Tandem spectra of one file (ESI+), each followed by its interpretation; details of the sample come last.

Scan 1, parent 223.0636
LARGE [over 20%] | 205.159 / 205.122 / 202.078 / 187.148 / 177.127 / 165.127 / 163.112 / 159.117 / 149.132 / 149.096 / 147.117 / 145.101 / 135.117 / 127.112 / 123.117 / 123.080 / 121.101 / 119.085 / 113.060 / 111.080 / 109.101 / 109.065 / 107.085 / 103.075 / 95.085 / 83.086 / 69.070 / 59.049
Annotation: Low-mass fragments fit 127.112 C8H15O+, 119.085 C9H11+, 113.060 C6H9O2+, 111.080 C7H11O+, 109.065 C7H9O+, 107.085 C8H11+, 103.075 C5H11O2+, 95.085 C7H11+, 83.086 C6H11+, 69.070 C5H9+, 59.049 C3H7O+. tR 11.2 min.

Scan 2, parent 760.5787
LARGE [over 20%] | 313.274 [C19H37O3+] / 202.078 / 177.112 [C8H17O4+] / 133.086 [C6H13O3+] / 123.117 [C9H15+] / 123.080 / 113.060 [C6H9O2+] / 109.101 [C8H13+] / 99.044 [C5H7O2+] / 97.065 [C6H9O+] / 95.085 [C7H11+] / 89.060 [C4H9O2+] / 85.101 [C6H13+] / 83.086 [C6H11+] / 81.070 [C6H9+]
MEDIUM [5 to 20%] | 259.154 [C13H23O5+] / 137.096 [C9H13O+] / 125.096 [C8H13O+] / 121.101 / 117.091 [C6H13O2+] / 115.075 [C6H11O2+] / 111.117 [C8H15+] / 111.080 [C7H11O+] / 107.085 [C8H11+] / 101.060 [C5H9O2+] / 99.080 [C6H11O+] / 97.101 [C7H13+] / 87.044 [C4H7O2+]
Annotation: Best ion formula, uncertain: C38H82NO13+. tR 11.2 min.

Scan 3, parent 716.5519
LARGE [over 20%] | 133.086 [C6H13O3+] / 89.060 [C4H9O2+]
MEDIUM [5 to 20%] | 716.552 [precursor] / 699.525 [C36H75O12+ (NH3 lost)] / 285.279 [C18H37O2+] / 202.078 / 177.112 [C8H17O4+] / 130.086 / 123.117 [C9H15+] / 123.080 / 121.101 / 117.091 [C6H13O2+] / 113.060 [C6H9O2+] / 111.117 [C8H15+] / 111.080 [C7H11O+] / 109.101 [C8H13+] / 101.060 [C5H9O2+] / 99.044 [C5H7O2+] / 97.101 [C7H13+] / 97.065 [C6H9O+] / 95.085 [C7H11+] / 87.044 [C4H7O2+] / 85.101 [C6H13+] / 83.086 [C6H11+]
SMALL [up to 5%] | 115.075 [C6H11O2+] / 107.085 [C8H11+] / 99.080 [C6H11O+] / 81.070 [C6H9+]
Annotation: C36H78NO12+; most likely C36H74O12 as [M+NH4]+. No structure assigned. A better scan would help confirm this. tR 11.2 min.

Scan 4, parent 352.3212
LARGE [over 20%] | 352.321 [precursor] / 335.295 [C22H39O2+ (NH3 lost)] / 317.284 [C22H37O+ (H2O + NH3 lost)] / 202.078 / 123.117 [C9H15+] / 121.101 / 109.101 [C8H13+] / 101.060 [C5H9O2+] / 97.065 [C6H9O+] / 95.086 [C7H11+] / 83.086 [C6H11+] / 81.070 [C6H9+] / 69.070 [C5H9+] / 67.054 [C5H7+] / 57.070 [C4H9+]
MEDIUM [5 to 20%] | 142.159 / 137.132 [C10H17+] / 135.117 [C10H15+] / 131.070 / 123.080 / 113.060 [C6H9O2+] / 109.065 [C7H9O+] / 107.086 [C8H11+] / 99.044 [C5H7O2+] / 97.101 [C7H13+] / 93.070 [C7H9+] / 71.086 [C5H11+] / 55.054 [C4H7+]
Annotation: C22H42NO2+; most likely C22H38O2 as [M+NH4]+. No structure assigned. Likely class: Fatty Acyls. tR 11.2 min.

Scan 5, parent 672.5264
LARGE [over 20%] | 133.086 [C6H13O3+] / 89.060 [C4H9O2+] / 71.086 [C5H11+]
MEDIUM [5 to 20%] | 672.526 [precursor] / 655.499 [C34H71O11+ (NH3 lost)] / 285.279 [C18H37O2+] / 202.078 / 177.112 [C8H17O4+] / 130.086 / 123.117 [C9H15+] / 123.080 / 117.091 [C6H13O2+] / 113.060 [C6H9O2+] / 109.101 [C8H13+] / 105.000 / 99.044 [C5H7O2+] / 97.101 [C7H13+] / 97.065 [C6H9O+] / 95.086 [C7H11+] / 87.044 [C4H7O2+] / 85.101 [C6H13+] / 83.086 [C6H11+] / 73.065 [C4H9O+]
SMALL [up to 5%] | 329.305 [C20H41O3+] / 221.138 / 131.070 / 111.117 [C8H15+] / 101.060
Annotation: Tentatively CCCCCCCCCCCCCCOCCOCCOCCOCCOCCOCCOCCOCCOCCOCCO or a related isomer (C34H70O11, [M+NH4]+). Likely class: Organooxygen compounds. tR 11.2 min.
Structure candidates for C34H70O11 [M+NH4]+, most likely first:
- CCCCCCCCCCCCCCOCCOCCOCCOCCOCCOCCOCCOCCOCCOCCO 0.55
- none of these 0.45

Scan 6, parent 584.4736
LARGE [over 20%] | 133.086 [C6H13O3+] / 89.060 [C4H9O2+] / 71.086 [C5H11+]
MEDIUM [5 to 20%] | 567.447 [C30H63O9+ (NH3 lost)] / 371.228 [C16H35O9+] / 285.279 [C18H37O2+] / 202.078 / 177.112 [C8H17O4+] / 130.086 / 117.091 [C6H13O2+] / 109.101 [C8H13+] / 97.101 [C7H13+] / 97.065 [C6H9O+] / 87.044 [C4H7O2+] / 85.101 [C6H13+] / 83.086 [C6H11+] / 73.065 [C4H9O+] / 69.070 [C5H9+]
SMALL [up to 5%] | 584.474 [precursor] / 329.305 / 221.138 / 125.133 / 123.117 / 123.080 / 113.060 / 111.117 [C8H15+] / 99.044 [C5H7O2+] / 95.086
Annotation: Tentatively CCCCCCCCCCCCCCOCCOCCOCCOCCOCCOCCOCCOCCO or a related isomer (C30H62O9, [M+NH4]+). Likely class: Organooxygen compounds. tR 11.3 min.
Structure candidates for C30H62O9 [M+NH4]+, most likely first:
- CCCCCCCCCCCCCCOCCOCCOCCOCCOCCOCCOCCOCCO 0.56
- none of these 0.44

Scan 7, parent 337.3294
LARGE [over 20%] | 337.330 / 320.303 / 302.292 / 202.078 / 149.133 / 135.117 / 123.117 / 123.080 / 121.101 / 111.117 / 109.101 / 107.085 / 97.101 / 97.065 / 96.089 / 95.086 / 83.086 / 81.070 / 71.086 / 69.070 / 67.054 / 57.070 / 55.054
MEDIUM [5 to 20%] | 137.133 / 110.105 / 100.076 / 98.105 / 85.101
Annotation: Mass differences fit NH3 to 320.303, H2O + NH3 to 302.292. Low-mass fragments fit 137.133 C10H17+, 135.117 C10H15+, 123.117 C9H15+, 111.117 C8H15+, 109.101 C8H13+, 107.085 C8H11+, 100.076 C5H10NO+, 97.101 C7H13+, 97.065 C6H9O+, 95.086 C7H11+, 85.101 C6H13+, 83.086 C6H11+, 81.070 C6H9+, 71.086 C5H11+, 69.070 C5H9+, 67.054 C5H7+, 57.070 C4H9+, 55.054 C4H7+. tR 11.3 min.

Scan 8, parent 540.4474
LARGE [over 20%] | 133.086 / 89.060 / 71.086 [C5H11+]
MEDIUM [5 to 20%] | 523.421 [C28H59O8+ (NH3 lost)] / 327.201 [C14H31O8+] / 285.279 [C18H37O2+] / 202.078 / 177.112 / 123.080 / 117.091 [C6H13O2+] / 109.101 [C8H13+] / 99.044 [C5H7O2+] / 97.101 [C7H13+] / 97.065 [C6H9O+] / 85.101 [C6H13+] / 83.086 [C6H11+] / 73.065 [C4H9O+] / 69.070 [C5H9+]
SMALL [up to 5%] | 329.305 / 221.138 / 130.086 / 121.101 / 113.060 [C6H9O2+] / 111.117 / 101.060 / 95.086 [C7H11+] / 87.044 [C4H7O2+] / 59.049
Annotation: Tentatively CCCCCCCCCCCCCCOCCOCCOCCOCCOCCOCCOCCO or a related isomer (C28H58O8, [M+NH4]+). tR 11.3 min.
Structure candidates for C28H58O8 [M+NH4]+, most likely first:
- CCCCCCCCCCCCCCOCCOCCOCCOCCOCCOCCOCCO 0.50
- none of these 0.50

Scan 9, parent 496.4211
LARGE [over 20%] | 133.086 / 89.060 / 85.101 [C6H13+] / 71.086 [C5H11+] / 57.070 [C4H9+]
MEDIUM [5 to 20%] | 479.394 [C26H55O7+ (NH3 lost)] / 283.175 [C12H27O7+] / 202.078 / 177.112 / 97.101 [C7H13+] / 97.065 [C6H9O+] / 83.085 [C6H11+] / 73.065 [C4H9O+] / 69.070 [C5H9+]
SMALL [up to 5%] | 329.305 / 285.279 / 195.123 / 137.096 / 130.086 / 123.080 / 113.060 / 111.117 / 109.101 [C8H13+] / 99.117 / 99.044 / 95.086 / 87.044 / 59.049
Annotation: Tentatively 3,6,9,12,15,18-Hexaoxadotriacontan-1-ol, CCCCCCCCCCCCCCOCCOCCOCCOCCOCCOCCO or a related isomer (C26H54O7, [M+NH4]+). Likely class: Organooxygen compounds. tR 11.3 min.
Structure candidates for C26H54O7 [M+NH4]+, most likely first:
- 3,6,9,12,15,18-Hexaoxadotriacontan-1-ol, CCCCCCCCCCCCCCOCCOCCOCCOCCOCCOCCO 0.56
- none of these 0.44

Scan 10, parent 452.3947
LARGE [over 20%] | 435.368 [C24H51O6+ (NH3 lost)] / 239.149 [C10H23O6+] / 202.078 / 133.086 / 99.044 [C5H7O2+] / 97.065 [C6H9O+] / 89.060 / 71.086 [C5H11+] / 57.070 [C4H9+]
MEDIUM [5 to 20%] | 203.081 / 177.112 / 123.117 [C9H15+] / 123.080 / 121.101 / 113.060 [C6H9O2+] / 111.080 [C7H11O+] / 109.101 [C8H13+] / 109.065 [C7H9O+] / 101.060 [C5H9O2+] / 97.101 [C7H13+] / 95.086 [C7H11+] / 85.101 [C6H13+] / 83.086 [C6H11+] / 81.070 [C6H9+] / 73.065 [C4H9O+] / 71.049 [C4H7O+] / 69.070 [C5H9+] / 59.049 [C3H7O+]
Annotation: Best ion formula, uncertain: C24H54NO6+. tR 11.4 min.
Structure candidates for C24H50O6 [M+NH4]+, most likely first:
- CCCCCCCCCCCCCCOCCOCCOCCOCCOCCO 0.29
- none of these 0.71

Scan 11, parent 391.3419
LARGE [over 20%] | 202.078 / 133.086 / 109.101 [C8H13+] / 89.060 / 85.101 [C6H13+] / 71.086 [C5H11+] / 69.070 [C5H9+] / 57.070 [C4H9+]
MEDIUM [5 to 20%] | 391.342 [precursor] / 195.123 [C8H19O5+] / 151.148 [C11H19+] / 149.132 [C11H17+] / 137.132 [C10H17+] / 125.096 [C8H13O+] / 123.117 [C9H15+] / 123.080 / 121.101 / 113.060 [C6H9O2+] / 111.117 [C8H15+] / 107.086 [C8H11+] / 99.044 [C5H7O2+] / 97.101 [C7H13+] / 97.065 [C6H9O+] / 95.085 [C7H11+] / 85.065 [C5H9O+] / 83.086 [C6H11+] / 81.070 [C6H9+] / 73.065 [C4H9O+]
Annotation: Tentatively 2-[2-[2-(2-tetradecoxyethoxy)ethoxy]ethoxy]ethanol, CCCCCCCCCCCCCCOCCOCCOCCOCCO or a related isomer (C22H46O5, [M+H]+). tR 11.4 min.
Structure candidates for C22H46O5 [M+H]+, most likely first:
- 2-[2-[2-(2-tetradecoxyethoxy)ethoxy]ethoxy]ethanol, CCCCCCCCCCCCCCOCCOCCOCCOCCO 0.57
- none of these 0.43

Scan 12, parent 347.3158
LARGE [over 20%] | 151.096 [C6H15O4+] / 89.060 / 85.101 [C6H13+] / 71.086 [C5H11+] / 57.070 [C4H9+]
MEDIUM [5 to 20%] | 202.078 / 133.086 / 130.086 / 123.080 / 109.101 [C8H13+] / 95.086 [C7H11+] / 69.070 [C5H9+] / 59.049 [C3H7O+]
SMALL [up to 5%] | 169.086 / 123.117 [C9H15+] / 121.101 / 113.060 / 109.065 / 107.085 / 107.070 [C4H11O3+] / 101.060 / 97.101 [C7H13+] / 97.065 / 83.085 / 81.070 / 73.065 / 67.054 / 55.054
Annotation: Tentatively 2-[2-(2-tetradecoxyethoxy)ethoxy]ethanol, CCCCCCCCCCCCCCOCCOCCOCCO or a related isomer (C20H42O4, [M+H]+). Likely class: Organooxygen compounds. tR 11.4 min.
Structure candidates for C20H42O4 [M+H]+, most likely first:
- 2-[2-(2-tetradecoxyethoxy)ethoxy]ethanol, CCCCCCCCCCCCCCOCCOCCOCCO 0.51
- none of these 0.49

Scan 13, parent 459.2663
LARGE [over 20%] | 403.203 [C23H32O4P+ (C4H8 lost)] / 347.141 [C19H24O4P+] / 291.078 [C15H16O4P+]
MEDIUM [5 to 20%] | 459.266 [precursor] / 202.078 / 57.070 [C4H9+]
SMALL [up to 5%] | 123.042 / 109.101
Annotation: Best ion formula, uncertain: C27H40O4P+. tR 11.4 min.

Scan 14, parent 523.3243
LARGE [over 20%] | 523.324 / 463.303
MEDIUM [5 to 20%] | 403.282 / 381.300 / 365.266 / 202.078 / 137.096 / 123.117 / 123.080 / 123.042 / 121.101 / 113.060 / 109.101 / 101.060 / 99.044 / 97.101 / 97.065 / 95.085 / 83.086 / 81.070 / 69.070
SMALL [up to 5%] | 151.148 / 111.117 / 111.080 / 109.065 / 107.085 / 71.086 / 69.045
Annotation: Tentative formulas, best first: C27H48NaO8+ 0.29. Mass differences fit C2H4O2 to 463.303. Low-mass fragments fit 151.148 C11H19+, 137.096 C9H13O+, 123.117 C9H15+, 113.060 C6H9O2+, 111.117 C8H15+, 111.080 C7H11O+, 109.101 C8H13+, 109.065 C7H9O+, 107.085 C8H11+, 101.060 C5H9O2+, 99.044 C5H7O2+, 97.101 C7H13+, 97.065 C6H9O+, 95.085 C7H11+, 83.086 C6H11+, 81.070 C6H9+, 71.086 C5H11+, 69.070 C5H9+, 69.045 C3H5N2+. tR 11.4 min.

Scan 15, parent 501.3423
LARGE [over 20%] | 381.300 [C23H41O4+] / 295.152 / 255.120 / 237.110 / 202.078 / 197.078 / 195.099 / 183.063 / 181.083 / 159.065 [C7H11O4+] / 137.057 / 123.117 [C9H15+] / 123.080 / 123.042 / 121.101 / 113.060 [C6H9O2+] / 109.101 [C8H13+] / 107.085 [C8H11+] / 101.060 [C5H9O2+] / 99.044 [C5H7O2+] / 97.101 [C7H13+] / 97.065 [C6H9O+] / 95.086 [C7H11+] / 83.086 [C6H11+] / 81.070 [C6H9+] / 69.070 [C5H9+]
MEDIUM [5 to 20%] | 151.148 [C11H19+] / 111.080 [C7H11O+]
Annotation: Best ion formula, uncertain: C27H49O8+. tR 11.4 min.

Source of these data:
Instrument: Orbitrap Exploris 120
Preparation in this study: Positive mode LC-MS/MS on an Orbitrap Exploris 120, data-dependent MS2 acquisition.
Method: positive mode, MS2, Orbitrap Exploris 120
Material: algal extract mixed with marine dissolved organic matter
Project: DOM Interlab LCMS Study - Lab 19
